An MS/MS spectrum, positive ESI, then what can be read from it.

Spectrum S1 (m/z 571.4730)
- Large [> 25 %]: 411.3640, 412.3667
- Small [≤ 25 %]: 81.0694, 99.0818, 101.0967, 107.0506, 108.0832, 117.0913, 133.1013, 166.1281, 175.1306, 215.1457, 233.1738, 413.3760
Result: By mass alone: 117.0913 C6H13O2+, 81.0694 C6H9+. Formula: undetermined. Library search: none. Elutes at 555 s.

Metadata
Source: Homo sapiens
Mass spectrometer: maXis
Recent antibiotic use: <12 months
Extract: ethanol extraction
Material: stool
Project: CMI - UVA Fecal Metabolomics 10.11.2018
MassIVE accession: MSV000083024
